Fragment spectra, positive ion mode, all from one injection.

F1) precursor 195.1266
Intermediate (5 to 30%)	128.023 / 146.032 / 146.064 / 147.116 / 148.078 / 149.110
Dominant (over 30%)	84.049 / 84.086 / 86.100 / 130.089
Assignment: Formula: undetermined. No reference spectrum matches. RT = 31 s

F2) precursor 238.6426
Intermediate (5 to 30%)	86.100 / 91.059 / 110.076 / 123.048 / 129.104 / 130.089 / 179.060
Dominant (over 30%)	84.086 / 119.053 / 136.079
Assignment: Formula: undetermined. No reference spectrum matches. RT = 39 s

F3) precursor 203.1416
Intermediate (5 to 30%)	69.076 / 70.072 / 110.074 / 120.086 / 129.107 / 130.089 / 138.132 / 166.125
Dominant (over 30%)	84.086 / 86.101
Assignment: Formula: undetermined. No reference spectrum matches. RT = 40 s

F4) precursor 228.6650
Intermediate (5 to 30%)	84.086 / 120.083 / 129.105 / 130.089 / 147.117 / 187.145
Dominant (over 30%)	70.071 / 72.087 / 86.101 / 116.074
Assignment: Formula: undetermined. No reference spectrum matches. RT = 144 s

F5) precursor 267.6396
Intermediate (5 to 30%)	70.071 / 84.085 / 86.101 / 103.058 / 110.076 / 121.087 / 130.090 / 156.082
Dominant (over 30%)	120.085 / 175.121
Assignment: Formula: undetermined. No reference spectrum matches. RT = 155 s

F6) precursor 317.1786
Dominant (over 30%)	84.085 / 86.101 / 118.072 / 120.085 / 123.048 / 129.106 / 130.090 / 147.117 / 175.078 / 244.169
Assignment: Formula: undetermined. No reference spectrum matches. RT = 189 s

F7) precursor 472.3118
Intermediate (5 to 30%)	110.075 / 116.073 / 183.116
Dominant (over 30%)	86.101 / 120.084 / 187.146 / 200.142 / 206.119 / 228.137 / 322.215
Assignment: Ion C22H42N5O6+, likely [M+H]+ of C22H41N5O6; structure open. (p = 0.74). RT = 232 s.
Peak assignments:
- 116.073 = C5H10NO2+
- 183.116 = C9H15N2O2+
- 187.146 = C9H19N2O2+
- 200.142 = C9H18N3O2+
- 206.119 = C12H16NO2+
- 228.137 = C10H18N3O3+

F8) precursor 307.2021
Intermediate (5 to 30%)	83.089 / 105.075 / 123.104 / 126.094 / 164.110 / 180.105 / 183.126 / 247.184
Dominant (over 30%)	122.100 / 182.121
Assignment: Tentative composition C17H27N2O3+. (p = 0.51). RT = 276 s.
Peak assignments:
- 126.094 = C7H12NO+ (C10H15NO2 lost)
- 164.110 = C10H14NO+ (C7H13NO2 lost)
- 180.105 = C10H14NO2+ (C7H13NO lost)
- 182.121 = C10H16NO2+ (C7H11NO lost)
- 247.184 = C15H23N2O+ (C2H4O2 lost)

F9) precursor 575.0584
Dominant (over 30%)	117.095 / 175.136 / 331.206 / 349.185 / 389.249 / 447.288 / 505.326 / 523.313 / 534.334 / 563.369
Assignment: Formula: undetermined. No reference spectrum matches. RT = 522 s

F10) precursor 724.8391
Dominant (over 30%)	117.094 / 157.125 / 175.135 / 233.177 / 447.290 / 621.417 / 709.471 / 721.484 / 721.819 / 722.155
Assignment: Formula: undetermined. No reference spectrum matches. RT = 635 s

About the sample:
Organism: Mus musculus
Mass spectrometer: impact
Preparation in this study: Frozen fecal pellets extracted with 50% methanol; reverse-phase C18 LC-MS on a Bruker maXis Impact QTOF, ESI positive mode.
Treatment: Trypanosoma cruzi infection (CL+Luc)
Latitude and longitude as deposited: 32.84 N, 117.26 W
Extract: 50% methanol
Infection phase: post
Health: Chagas disease (infected)
Material: feces
Time: day 64 post-infection
Method: LC-MS C18 positive ESI, maXis Impact
